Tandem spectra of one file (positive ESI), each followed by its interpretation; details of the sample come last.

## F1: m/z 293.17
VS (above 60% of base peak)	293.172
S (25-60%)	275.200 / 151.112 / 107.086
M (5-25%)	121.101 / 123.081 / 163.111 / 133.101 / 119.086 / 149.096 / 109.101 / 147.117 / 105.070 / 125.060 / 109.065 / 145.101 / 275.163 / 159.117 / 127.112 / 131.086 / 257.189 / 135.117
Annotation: Fragments with one fitting formula: 159.117 C12H15+, 151.112 C10H15O+, 149.096 C10H13O+, 145.101 C11H13+, 135.117 C10H15+, 133.101 C10H13+, 131.086 C10H11+, 127.112 C8H15O+, 123.081 C8H11O+, 121.101 C9H13+, 119.086 C9H11+, 109.101 C8H13+, 109.065 C7H9O+, 107.086 C8H11+, 105.070 C8H9+. Eluted at 3.5 min.

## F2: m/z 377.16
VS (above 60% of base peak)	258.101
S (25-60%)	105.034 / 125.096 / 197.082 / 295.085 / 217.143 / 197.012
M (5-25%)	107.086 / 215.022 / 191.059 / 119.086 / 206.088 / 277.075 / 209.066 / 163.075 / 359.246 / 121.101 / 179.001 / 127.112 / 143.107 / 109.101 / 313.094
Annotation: Fragments with one fitting formula: 143.107 C8H15O2+, 127.112 C8H15O+, 125.096 C8H13O+, 121.101 C9H13+, 119.086 C9H11+, 109.101 C8H13+, 107.086 C8H11+. Eluted at 3.5 min.

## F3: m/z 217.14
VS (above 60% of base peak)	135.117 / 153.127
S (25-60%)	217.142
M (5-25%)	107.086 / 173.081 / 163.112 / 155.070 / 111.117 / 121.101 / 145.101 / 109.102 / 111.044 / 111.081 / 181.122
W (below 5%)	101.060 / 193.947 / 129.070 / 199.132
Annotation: Unknown. Eluted at 3.5 min.

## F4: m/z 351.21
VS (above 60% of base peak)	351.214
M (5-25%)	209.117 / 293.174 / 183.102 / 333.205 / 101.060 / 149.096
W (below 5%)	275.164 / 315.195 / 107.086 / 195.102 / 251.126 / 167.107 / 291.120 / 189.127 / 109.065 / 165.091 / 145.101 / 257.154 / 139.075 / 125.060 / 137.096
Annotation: Fragments with one fitting formula: 167.107 C10H15O2+, 149.096 C10H13O+, 145.101 C11H13+, 137.096 C9H13O+, 125.060 C7H9O2+, 109.065 C7H9O+, 107.086 C8H11+, 101.060 C5H9O2+. Eluted at 3.5 min.

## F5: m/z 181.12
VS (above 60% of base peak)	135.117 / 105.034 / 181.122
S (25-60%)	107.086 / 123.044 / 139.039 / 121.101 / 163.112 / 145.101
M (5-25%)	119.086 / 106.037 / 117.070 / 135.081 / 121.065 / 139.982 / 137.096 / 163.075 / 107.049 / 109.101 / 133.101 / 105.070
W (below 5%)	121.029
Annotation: Fragments with one fitting formula: 137.096 C9H13O+, 135.081 C9H11O+, 121.065 C8H9O+, 109.101 C8H13+, 107.086 C8H11+, 107.049 C7H7O+, 105.070 C8H9+. Eluted at 3.6 min.

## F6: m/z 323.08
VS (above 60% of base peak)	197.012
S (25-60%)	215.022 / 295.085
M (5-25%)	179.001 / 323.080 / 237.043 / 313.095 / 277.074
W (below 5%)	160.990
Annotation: Reads as metal adduct ion. Eluted at 3.6 min.

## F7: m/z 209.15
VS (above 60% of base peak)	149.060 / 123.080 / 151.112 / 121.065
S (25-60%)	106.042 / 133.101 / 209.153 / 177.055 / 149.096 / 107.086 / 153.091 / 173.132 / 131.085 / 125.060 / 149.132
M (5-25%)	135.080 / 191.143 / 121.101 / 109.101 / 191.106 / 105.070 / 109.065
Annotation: Unknown. Eluted at 3.5 min.

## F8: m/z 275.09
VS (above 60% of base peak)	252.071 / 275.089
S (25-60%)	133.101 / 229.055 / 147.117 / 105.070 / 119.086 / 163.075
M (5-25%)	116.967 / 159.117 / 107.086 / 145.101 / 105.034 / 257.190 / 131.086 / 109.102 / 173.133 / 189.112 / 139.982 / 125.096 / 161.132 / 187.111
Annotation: Fragments with one fitting formula: 147.117 C11H15+, 145.101 C11H13+, 133.101 C10H13+, 131.086 C10H11+, 125.096 C8H13O+, 119.086 C9H11+, 109.102 C8H13+, 107.086 C8H11+, 105.070 C8H9+. Eluted at 3.6 min.

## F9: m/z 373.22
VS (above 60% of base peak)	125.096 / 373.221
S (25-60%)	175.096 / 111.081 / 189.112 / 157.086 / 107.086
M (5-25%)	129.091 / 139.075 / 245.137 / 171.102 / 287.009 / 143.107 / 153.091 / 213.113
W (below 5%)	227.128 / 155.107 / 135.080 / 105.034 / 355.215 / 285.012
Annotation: Fragments with one fitting formula: 157.086 C8H13O3+, 143.107 C8H15O2+, 129.091 C7H13O2+, 125.096 C8H13O+, 111.081 C7H11O+, 107.086 C8H11+. Eluted at 3.6 min.

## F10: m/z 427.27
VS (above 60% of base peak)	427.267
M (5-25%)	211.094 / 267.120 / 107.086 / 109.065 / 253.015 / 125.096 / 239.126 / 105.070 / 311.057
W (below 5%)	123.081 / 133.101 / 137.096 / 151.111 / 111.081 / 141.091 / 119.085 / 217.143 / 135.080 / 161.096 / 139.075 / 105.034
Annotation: Fragments with one fitting formula: 141.091 C8H13O2+, 137.096 C9H13O+, 133.101 C10H13+, 125.096 C8H13O+, 123.081 C8H11O+, 119.085 C9H11+, 111.081 C7H11O+, 109.065 C7H9O+, 107.086 C8H11+, 105.070 C8H9+. Eluted at 3.7 min.

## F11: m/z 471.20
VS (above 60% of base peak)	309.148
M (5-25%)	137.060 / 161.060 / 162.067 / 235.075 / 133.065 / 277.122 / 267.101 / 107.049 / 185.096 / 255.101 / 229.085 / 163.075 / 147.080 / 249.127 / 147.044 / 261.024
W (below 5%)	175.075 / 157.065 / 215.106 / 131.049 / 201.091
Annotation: Fragments with one fitting formula: 107.049 C7H7O+. Eluted at 3.6 min.

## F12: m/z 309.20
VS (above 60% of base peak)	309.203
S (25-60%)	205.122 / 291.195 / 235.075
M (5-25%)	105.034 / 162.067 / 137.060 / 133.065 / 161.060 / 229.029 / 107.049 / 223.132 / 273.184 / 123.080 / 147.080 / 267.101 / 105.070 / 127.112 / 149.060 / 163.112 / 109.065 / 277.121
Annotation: Fragments with one fitting formula: 163.112 C11H15O+, 127.112 C8H15O+, 123.080 C8H11O+, 109.065 C7H9O+, 107.049 C7H7O+, 105.070 C8H9+. Eluted at 3.5 min.

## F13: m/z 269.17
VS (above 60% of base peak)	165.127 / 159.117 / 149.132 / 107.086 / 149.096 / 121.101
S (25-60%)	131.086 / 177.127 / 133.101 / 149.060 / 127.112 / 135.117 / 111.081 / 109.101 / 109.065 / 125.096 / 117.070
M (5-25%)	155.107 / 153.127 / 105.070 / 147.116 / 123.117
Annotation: Fragments with one fitting formula: 165.127 C11H17O+, 153.127 C10H17O+, 149.132 C11H17+, 135.117 C10H15+, 133.101 C10H13+, 127.112 C8H15O+, 125.096 C8H13O+, 123.117 C9H15+, 121.101 C9H13+, 111.081 C7H11O+, 109.101 C8H13+, 109.065 C7H9O+, 107.086 C8H11+, 105.070 C8H9+. Eluted at 3.6 min.

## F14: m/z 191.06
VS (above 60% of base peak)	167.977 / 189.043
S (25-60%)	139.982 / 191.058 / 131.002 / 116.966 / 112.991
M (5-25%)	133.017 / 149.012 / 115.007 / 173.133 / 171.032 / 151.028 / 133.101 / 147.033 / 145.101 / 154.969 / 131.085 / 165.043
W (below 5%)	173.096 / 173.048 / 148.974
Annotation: Unknown. Eluted at 3.7 min.

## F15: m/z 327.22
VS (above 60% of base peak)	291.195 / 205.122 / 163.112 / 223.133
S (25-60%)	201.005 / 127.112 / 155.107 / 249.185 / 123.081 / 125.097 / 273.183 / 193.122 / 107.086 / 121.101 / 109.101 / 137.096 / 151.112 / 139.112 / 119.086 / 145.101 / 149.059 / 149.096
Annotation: Fragments with one fitting formula: 163.112 C11H15O+, 151.112 C10H15O+, 149.096 C10H13O+, 139.112 C9H15O+, 137.096 C9H13O+, 127.112 C8H15O+, 125.097 C8H13O+, 123.081 C8H11O+, 121.101 C9H13+, 119.086 C9H11+, 109.101 C8H13+, 107.086 C8H11+. Eluted at 3.6 min.

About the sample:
The study covers: Homo sapiens, Felis catus
Acquired on: qExactive
Extract: 70% methanol swab extract
Method: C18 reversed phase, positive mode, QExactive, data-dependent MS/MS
Title: Fermentation Festival Samples GNPS
